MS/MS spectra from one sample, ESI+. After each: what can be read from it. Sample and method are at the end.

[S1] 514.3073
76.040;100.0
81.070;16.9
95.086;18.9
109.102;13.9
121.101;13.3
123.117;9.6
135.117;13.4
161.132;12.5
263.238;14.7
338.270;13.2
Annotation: Low-mass fragments fit 161.132 C12H17+, 135.117 C10H15+, 123.117 C9H15+, 121.101 C9H13+, 109.102 C8H13+, 95.086 C7H11+, 81.070 C6H9+, 76.040 C2H6NO2+. Candidate ion formulas, none certain: C30H45NO4P+, score 0.12. It comes off at 4.3 min.

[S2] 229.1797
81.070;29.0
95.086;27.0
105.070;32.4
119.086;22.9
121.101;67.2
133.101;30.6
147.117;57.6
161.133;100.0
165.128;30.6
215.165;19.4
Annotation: Low-mass fragments fit 95.086 C7H11+, 81.070 C6H9+. It comes off at 4.9 min.

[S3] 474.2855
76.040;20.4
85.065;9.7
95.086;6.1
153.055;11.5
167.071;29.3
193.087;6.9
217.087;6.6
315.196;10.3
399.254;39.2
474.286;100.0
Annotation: Ion formula probably C27H40NO6+. Estimated probability 0.57. It comes off at 4.2 min.
Peak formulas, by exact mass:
m/z 76.040 C2H6NO2+
m/z 85.065 C5H9O+
m/z 95.086 C7H11+
m/z 153.055 C8H9O3+
m/z 167.071 C9H11O3+
m/z 193.087 C11H13O3+
m/z 217.087 C13H13O3+
m/z 315.196 C20H27O3+ (loss of C7H13NO3)
m/z 399.254 C25H35O4+ (loss of C2H5NO2)
m/z 474.286 C27H40NO6+ precursor

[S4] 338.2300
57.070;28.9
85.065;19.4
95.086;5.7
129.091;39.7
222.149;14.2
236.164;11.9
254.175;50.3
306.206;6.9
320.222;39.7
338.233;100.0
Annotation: Ion formula probably C19H32NO4+. Estimated probability 0.79. It comes off at 5.0 min.
Peak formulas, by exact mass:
m/z 57.070 C4H9+
m/z 85.065 C5H9O+
m/z 95.086 C7H11+
m/z 129.091 C7H13O2+
m/z 222.149 C13H20NO2+ (loss of C6H12O2)
m/z 236.164 C14H22NO2+ (loss of C5H10O2)
m/z 254.175 C14H24NO3+ (loss of C5H8O)
m/z 306.206 C18H28NO3+ (loss of CH4O)
m/z 320.222 C19H30NO3+ (loss of H2O)
m/z 338.233 C19H32NO4+ precursor

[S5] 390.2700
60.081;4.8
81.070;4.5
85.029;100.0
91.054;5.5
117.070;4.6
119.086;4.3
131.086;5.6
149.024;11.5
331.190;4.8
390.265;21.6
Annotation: Low-mass fragments fit 131.086 C10H11+, 91.054 C7H7+, 85.029 C4H5O2+. Possible markers: 85.029 (the acylcarnitine marker). It comes off at 4.7 min.

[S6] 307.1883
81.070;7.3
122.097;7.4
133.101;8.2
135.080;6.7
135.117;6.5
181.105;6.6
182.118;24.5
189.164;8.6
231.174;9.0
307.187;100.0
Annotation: The ion is C16H28NaO4+. Another ion of the same compound would help confirm this. Estimated probability 0.92. It comes off at 4.2 min.
Peak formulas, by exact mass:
m/z 81.070 C6H9+
m/z 133.101 C10H13+ (loss of C6H15NaO4)
m/z 135.080 C9H11O+ (loss of C7H17NaO3)
m/z 135.117 C10H15+ (loss of C6H13NaO4)
m/z 189.164 C14H21+ (loss of C2H7NaO4)
m/z 231.174 C16H23O+ (loss of H5NaO3)
m/z 307.187 C16H28NaO4+ precursor

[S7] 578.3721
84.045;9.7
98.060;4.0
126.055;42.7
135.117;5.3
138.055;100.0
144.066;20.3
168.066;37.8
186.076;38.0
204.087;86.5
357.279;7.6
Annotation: Ion formula probably C32H52NO8+. Estimated probability 0.66. It comes off at 4.7 min.
Peak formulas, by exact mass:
m/z 84.045 C4H6NO+
m/z 126.055 C6H8NO2+
m/z 135.117 C10H15+
m/z 138.055 C7H8NO2+
m/z 144.066 C6H10NO3+
m/z 168.066 C8H10NO3+
m/z 186.076 C8H12NO4+
m/z 204.087 C8H14NO5+
m/z 357.279 C24H37O2+
Possible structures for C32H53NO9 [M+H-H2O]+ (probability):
CC(=O)NC1C(OC2CC3C4CCC(C(C)CCC(=O)O)C4(C)CCC3C3(C)CCC(O)CC23)OC(CO)C(O)C1O 0.30
CC(=O)NC1C(OC2CCC3(C)C(C2)CC(O)C2C3CCC3(C)C(C(C)CCC(=O)O)CCC23)OC(CO)C(O)C1O 0.04
none of these 0.66

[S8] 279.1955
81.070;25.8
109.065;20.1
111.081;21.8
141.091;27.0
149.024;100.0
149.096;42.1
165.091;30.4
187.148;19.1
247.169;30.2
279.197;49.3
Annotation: The ion is C17H27O3+. Estimated probability 1.00. It comes off at 5.1 min.
Peak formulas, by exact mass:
m/z 81.070 C6H9+ (loss of C11H18O3)
m/z 109.065 C7H9O+ (loss of C10H18O2)
m/z 111.081 C7H11O+ (loss of C10H16O2)
m/z 141.091 C8H13O2+ (loss of C9H14O)
m/z 149.096 C10H13O+ (loss of C7H14O2)
m/z 165.091 C10H13O2+ (loss of C7H14O)
m/z 187.148 C14H19+ (loss of C3H8O3)
m/z 247.169 C16H23O2+ (loss of CH4O)
m/z 279.197 C17H27O3+ precursor

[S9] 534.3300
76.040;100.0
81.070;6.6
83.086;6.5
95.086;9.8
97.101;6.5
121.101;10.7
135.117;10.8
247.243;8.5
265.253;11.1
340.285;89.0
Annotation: C26H48NO10+; most likely C26H47NO10 as [M+H]+. No structure assigned. Class: Carboxylic acids and derivatives. Estimated probability 0.89. It comes off at 4.6 min.
Peak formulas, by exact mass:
m/z 76.040 C2H6NO2+
m/z 81.070 C6H9+
m/z 83.086 C6H11+
m/z 95.086 C7H11+
m/z 97.101 C7H13+
m/z 121.101 C9H13+
m/z 135.117 C10H15+
m/z 247.243 C18H31+
m/z 265.253 C18H33O+
m/z 340.285 C20H38NO3+ (loss of C6H10O7)
Possible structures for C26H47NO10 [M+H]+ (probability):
CCCCCCC(CCCCCCCCCCC(=O)NCC(=O)O)OC1OC(C(=O)O)C(O)C(O)C1O (in silico) 0.13
none of these 0.87

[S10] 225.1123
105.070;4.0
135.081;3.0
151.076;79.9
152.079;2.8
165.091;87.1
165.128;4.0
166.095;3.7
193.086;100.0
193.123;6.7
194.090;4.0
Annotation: [M+H]+ of C12H16O4; a weak lead is methyl 3-(3,5-dimethoxyphenyl)propanoate, COC(=O)CCc1cc(OC)cc(OC)c1 or something close to it. Class: Benzene and substituted derivatives. Estimated probability 0.51. It comes off at 4.3 min.
Peak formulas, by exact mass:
m/z 151.076 C9H11O2+ (loss of C3H6O2)
m/z 165.091 C10H13O2+ (loss of C2H4O2)
m/z 193.086 C11H13O3+ (loss of CH4O)
Possible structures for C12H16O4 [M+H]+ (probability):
methyl 3-(3,5-dimethoxyphenyl)propanoate, COC(=O)CCc1cc(OC)cc(OC)c1 0.41
none of these 0.59

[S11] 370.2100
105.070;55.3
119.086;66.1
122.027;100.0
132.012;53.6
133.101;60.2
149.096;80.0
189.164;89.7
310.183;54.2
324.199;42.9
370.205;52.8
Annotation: Low-mass fragments fit 133.101 C10H13+, 119.086 C9H11+, 105.070 C8H9+. It comes off at 4.3 min.

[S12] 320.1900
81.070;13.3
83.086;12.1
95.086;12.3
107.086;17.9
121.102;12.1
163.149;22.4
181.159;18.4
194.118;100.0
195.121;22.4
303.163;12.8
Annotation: Ion formula probably C15H30NO4S+. This scan alone may not settle the call. Estimated probability 0.87. It comes off at 4.0 min.
Peak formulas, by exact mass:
m/z 81.070 C6H9+
m/z 83.086 C6H11+
m/z 95.086 C7H11+
m/z 107.086 C8H11+
m/z 121.102 C9H13+ (loss of C6H17NO4S)
m/z 163.149 C12H19+ (loss of C3H11NO4S)
m/z 181.159 C12H21O+ (loss of C3H9NO3S)
m/z 303.163 C15H27O4S+ (loss of NH3)

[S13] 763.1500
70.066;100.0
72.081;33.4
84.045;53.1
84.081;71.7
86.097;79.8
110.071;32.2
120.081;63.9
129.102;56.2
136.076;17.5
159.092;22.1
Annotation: Low-mass fragments fit 159.092 C10H11N2+, 136.076 C8H10NO+, 120.081 C8H10N+, 86.097 C5H12N+, 84.081 C5H10N+, 84.045 C4H6NO+, 72.081 C4H10N+, 70.066 C4H8N+. Possible markers: 159.092 (tryptophan immonium), 136.076 (tyrosine immonium), 120.081 (phenylalanine immonium). It comes off at 4.4 min.

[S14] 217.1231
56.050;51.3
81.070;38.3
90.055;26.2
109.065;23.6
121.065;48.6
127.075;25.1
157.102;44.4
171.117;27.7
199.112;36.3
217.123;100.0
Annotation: The ion is C14H17O2+. May be an in-source fragment. Estimated probability 0.99. It comes off at 4.0 min.
Peak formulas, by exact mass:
m/z 81.070 C6H9+ (loss of C8H8O2)
m/z 109.065 C7H9O+ (loss of C7H8O)
m/z 121.065 C8H9O+ (loss of C6H8O)
m/z 127.075 C7H11O2+ (loss of C7H6)
m/z 157.102 C12H13+ (loss of C2H4O2)
m/z 171.117 C13H15+ (loss of CH2O2)
m/z 199.112 C14H15O+ (loss of H2O)
m/z 217.123 C14H17O2+ precursor

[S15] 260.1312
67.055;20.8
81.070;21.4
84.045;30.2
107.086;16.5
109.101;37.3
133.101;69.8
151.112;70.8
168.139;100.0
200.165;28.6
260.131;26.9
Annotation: Candidate ion formulas, none certain: C12H22NO3S+, score 0.79. Top candidate: [M+H]+ of C12H21NO3S. Assuming C12H22NO3S+: assigned ions: 200.165 C11H22NO2+, 168.139 C10H18NO+, 151.112 C10H15O+, 133.101 C10H13+, 109.101 C8H13+, 107.086 C8H11+, 84.045 C4H6NO+, 81.070 C6H9+, 67.055 C5H7+. It comes off at 4.4 min.

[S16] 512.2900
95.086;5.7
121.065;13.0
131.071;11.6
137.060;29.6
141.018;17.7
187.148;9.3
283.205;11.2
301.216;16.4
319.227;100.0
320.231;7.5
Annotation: Low-mass fragments fit 95.086 C7H11+. It comes off at 4.0 min.

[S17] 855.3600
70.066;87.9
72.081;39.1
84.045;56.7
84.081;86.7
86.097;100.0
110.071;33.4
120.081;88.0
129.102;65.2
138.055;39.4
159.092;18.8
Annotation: Low-mass fragments fit 159.092 C10H11N2+, 120.081 C8H10N+, 86.097 C5H12N+, 84.081 C5H10N+, 84.045 C4H6NO+, 72.081 C4H10N+, 70.066 C4H8N+. Possible markers: 159.092 (tryptophan immonium), 120.081 (phenylalanine immonium), 86.097 (leucine or isoleucine immonium). It comes off at 4.5 min.

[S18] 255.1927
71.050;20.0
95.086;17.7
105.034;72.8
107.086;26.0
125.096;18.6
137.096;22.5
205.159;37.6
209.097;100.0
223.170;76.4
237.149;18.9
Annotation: Unassigned. It comes off at 4.0 min.

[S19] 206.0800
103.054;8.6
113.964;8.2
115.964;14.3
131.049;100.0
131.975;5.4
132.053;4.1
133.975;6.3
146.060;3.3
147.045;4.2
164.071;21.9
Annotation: C11H12NO3+; most likely C11H11NO3 as [M+H]+. No structure assigned. Estimated probability 0.82. It comes off at 5.3 min.
Peak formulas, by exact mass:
m/z 103.054 C8H7+ (loss of C3H5NO3)
m/z 131.049 C9H7O+ (loss of C2H5NO2)
m/z 147.045 C9H7O2+ (loss of C2H5NO)
m/z 164.071 C9H10NO2+ (loss of C2H2O)

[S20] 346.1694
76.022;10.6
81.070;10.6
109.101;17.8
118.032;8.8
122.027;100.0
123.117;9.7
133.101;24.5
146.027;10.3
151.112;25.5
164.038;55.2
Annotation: Low-mass fragments fit 151.112 C10H15O+, 133.101 C10H13+, 123.117 C9H15+, 109.101 C8H13+, 81.070 C6H9+. Candidate ion formulas, none certain: C16H28NO5S+, score 0.43. It comes off at 4.3 min.

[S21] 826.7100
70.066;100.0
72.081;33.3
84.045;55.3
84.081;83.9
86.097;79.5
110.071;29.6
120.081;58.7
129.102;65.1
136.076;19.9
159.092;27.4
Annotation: Low-mass fragments fit 159.092 C10H11N2+, 136.076 C8H10NO+, 120.081 C8H10N+, 86.097 C5H12N+, 84.081 C5H10N+, 84.045 C4H6NO+, 72.081 C4H10N+, 70.066 C4H8N+. Possible markers: 159.092 (tryptophan immonium), 136.076 (tyrosine immonium), 120.081 (phenylalanine immonium). It comes off at 4.8 min.

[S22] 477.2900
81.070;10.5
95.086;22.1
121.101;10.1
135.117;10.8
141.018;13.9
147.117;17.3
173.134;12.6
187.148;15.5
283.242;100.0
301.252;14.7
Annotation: Low-mass fragments fit 173.134 C13H17+, 147.117 C11H15+, 135.117 C10H15+, 121.101 C9H13+, 95.086 C7H11+, 81.070 C6H9+. It comes off at 3.8 min.

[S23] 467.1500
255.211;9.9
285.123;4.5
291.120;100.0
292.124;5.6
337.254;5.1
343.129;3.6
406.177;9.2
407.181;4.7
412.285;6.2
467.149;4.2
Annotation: C20H28NaO11+; most likely C20H28O11 as [M+Na]+. No structure assigned. Estimated probability 0.81. It comes off at 3.9 min.
Peak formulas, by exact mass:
m/z 291.120 C14H20NaO5+ (loss of C6H8O6)
m/z 467.149 C20H28NaO11+ precursor
Possible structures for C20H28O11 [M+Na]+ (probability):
CC12CCC(C(=O)OC3OC(C(=O)O)C(O)C(O)C3O)C(CCC(=O)O)C1CCC2=O 0.23
none of these 0.77

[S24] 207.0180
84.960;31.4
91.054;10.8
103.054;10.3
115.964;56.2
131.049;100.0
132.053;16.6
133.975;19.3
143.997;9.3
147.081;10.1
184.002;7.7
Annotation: Probably not a sample metabolite as such: calcium adduct ion, CaC6H10NO3Na+. Estimated probability 0.63. It comes off at 5.2 min.

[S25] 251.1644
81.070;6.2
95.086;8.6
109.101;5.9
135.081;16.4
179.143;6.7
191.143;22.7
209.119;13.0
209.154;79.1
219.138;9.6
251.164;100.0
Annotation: C15H23O3+; most likely C15H22O3 as [M+H]+. No structure assigned. Estimated probability 0.74. It comes off at 5.0 min.
Peak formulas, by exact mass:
m/z 81.070 C6H9+ (loss of C9H14O3)
m/z 95.086 C7H11+ (loss of C8H12O3)
m/z 109.101 C8H13+ (loss of C7H10O3)
m/z 135.081 C9H11O+ (loss of C6H12O2)
m/z 179.143 C12H19O+ (loss of C3H4O2)
m/z 191.143 C13H19O+ (loss of C2H4O2)
m/z 209.154 C13H21O2+ (loss of C2H2O)
m/z 219.138 C14H19O2+ (loss of CH4O)
m/z 251.164 C15H23O3+ precursor

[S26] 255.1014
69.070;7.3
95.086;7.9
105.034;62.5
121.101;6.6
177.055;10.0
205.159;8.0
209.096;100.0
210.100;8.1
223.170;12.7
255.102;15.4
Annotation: [M+H]+ of C16H14O3, probably Ketoprofen, CC(C(=O)O)c1cccc(C(=O)c2ccccc2)c1. Class: Benzene and substituted derivatives. Estimated probability 0.71. It comes off at 5.1 min.
Peak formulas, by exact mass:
m/z 69.070 C5H9+ (loss of C11H6O3)
m/z 105.034 C7H5O+ benzoyl
m/z 177.055 C10H9O3+ from *C(=O)c1cccc(C(C)C(=O)O)c1
m/z 209.096 C15H13O+ (loss of CH2O2)
m/z 255.102 C16H15O3+ precursor
Possible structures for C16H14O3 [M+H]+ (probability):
Ketoprofen, CC(C(=O)O)c1cccc(C(=O)c2ccccc2)c1 0.71
none of these 0.29

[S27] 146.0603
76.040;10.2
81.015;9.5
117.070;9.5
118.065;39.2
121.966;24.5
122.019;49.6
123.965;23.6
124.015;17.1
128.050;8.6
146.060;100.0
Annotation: Ion formula probably C9H8NO+. It comes off at 4.3 min.

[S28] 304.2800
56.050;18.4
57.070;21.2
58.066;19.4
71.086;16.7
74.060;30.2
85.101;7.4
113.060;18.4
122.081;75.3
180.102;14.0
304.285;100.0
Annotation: Low-mass fragments fit 85.101 C6H13+, 74.060 C3H8NO+, 71.086 C5H11+, 58.066 C3H8N+, 57.070 C4H9+, 56.050 C3H6N+. It comes off at 4.7 min.

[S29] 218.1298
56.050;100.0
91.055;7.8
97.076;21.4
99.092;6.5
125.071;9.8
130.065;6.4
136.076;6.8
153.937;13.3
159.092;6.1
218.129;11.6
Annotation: [M+H]+ of C12H15N3O, probably Noramidopyrine, CNc1c(C)n(C)n(-c2ccccc2)c1=O. Class: Azoles. Estimated probability 0.87. It comes off at 5.0 min.
Peak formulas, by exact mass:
m/z 56.050 C3H6N+ (loss of C9H10N2O)
m/z 91.055 C7H7+ (loss of C5H9N3O)
m/z 97.076 C5H9N2+ (loss of C7H7NO)
m/z 99.092 C5H11N2+ (loss of C7H5NO)
m/z 125.071 C6H9N2O+ (loss of C6H7N)
m/z 130.065 C9H8N+ (loss of C3H8N2O)
m/z 136.076 C8H10NO+ (loss of C4H6N2)
m/z 159.092 C10H11N2+ (loss of C2H5NO)
m/z 218.129 C12H16N3O+ precursor
Possible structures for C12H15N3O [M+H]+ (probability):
Noramidopyrine, CNc1c(C)n(C)n(-c2ccccc2)c1=O 0.87
none of these 0.13

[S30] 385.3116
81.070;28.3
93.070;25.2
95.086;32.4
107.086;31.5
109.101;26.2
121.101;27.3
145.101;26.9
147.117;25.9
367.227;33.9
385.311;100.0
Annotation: The ion is C26H41O2+. Class: Steroids and steroid derivatives. Estimated probability 1.00. It comes off at 3.8 min.
Peak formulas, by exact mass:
m/z 81.070 C6H9+
m/z 93.070 C7H9+
m/z 95.086 C7H11+
m/z 107.086 C8H11+
m/z 109.101 C8H13+
m/z 121.101 C9H13+
m/z 145.101 C11H13+
m/z 147.117 C11H15+
m/z 385.311 C26H41O2+ precursor

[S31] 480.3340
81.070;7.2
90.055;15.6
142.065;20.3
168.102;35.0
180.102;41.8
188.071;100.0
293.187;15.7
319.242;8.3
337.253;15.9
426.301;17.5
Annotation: [M+H]+ of C27H45NO6; probably Ala-CA, CC(NC(=O)CCC(C)C1CCC2C3C(O)CC4CC(O)CCC4(C)C3CC(O)C12C)C(=O)O or a near isomer. This scan alone may not settle the call. Estimated probability 0.75. It comes off at 4.2 min.
Peak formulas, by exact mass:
m/z 81.070 C6H9+
m/z 90.055 C3H8NO2+
m/z 142.065 C10H8N+
m/z 168.102 C9H14NO2+
m/z 180.102 C10H14NO2+
m/z 188.071 C11H10NO2+
m/z 319.242 C24H31+ (loss of C3H15NO6)
m/z 337.253 C24H33O+ (loss of C3H13NO5)
m/z 426.301 C27H40NO3+ (loss of 3 H2O)
Possible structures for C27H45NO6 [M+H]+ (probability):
Ala-CA, CC(NC(=O)CCC(C)C1CCC2C3C(O)CC4CC(O)CCC4(C)C3CC(O)C12C)C(=O)O 0.13
none of these 0.87

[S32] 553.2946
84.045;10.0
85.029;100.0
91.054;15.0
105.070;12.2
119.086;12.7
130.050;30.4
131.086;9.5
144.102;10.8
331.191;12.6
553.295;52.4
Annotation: Low-mass fragments fit 144.102 C7H14NO2+, 131.086 C10H11+, 130.050 C5H8NO3+, 119.086 C9H11+, 105.070 C8H9+, 91.054 C7H7+, 85.029 C4H5O2+, 84.045 C4H6NO+. Candidate ion formulas, none certain: C28H45N2O7S+, score 0.12. It comes off at 4.0 min.

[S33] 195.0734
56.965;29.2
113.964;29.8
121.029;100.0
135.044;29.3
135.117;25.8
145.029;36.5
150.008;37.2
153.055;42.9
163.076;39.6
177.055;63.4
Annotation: Unassigned. It comes off at 4.6 min.

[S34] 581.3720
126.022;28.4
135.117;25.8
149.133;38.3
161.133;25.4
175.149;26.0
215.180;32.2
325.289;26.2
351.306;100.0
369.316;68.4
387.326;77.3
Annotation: Ion formula probably C32H53O9+. Another ion of the same compound would help confirm this. Estimated probability 0.64. It comes off at 4.2 min.
Peak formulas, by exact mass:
m/z 135.117 C10H15+
m/z 149.133 C11H17+
m/z 161.133 C12H17+
m/z 175.149 C13H19+
m/z 215.180 C16H23+
m/z 325.289 C24H37+
m/z 351.306 C26H39+
m/z 369.316 C26H41O+
m/z 387.326 C26H43O2+ (loss of C6H10O7)

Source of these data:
Sample origin: Homo sapiens
Mass spectrometer: Q Exactive
Sample: method: C18 positive ESI, Q Exactive; material: urine; clinical group: healthy; extract: methanol
Title: Amerindians UrbanizationGradient
Keywords: feces, urine, skin, urban
Repository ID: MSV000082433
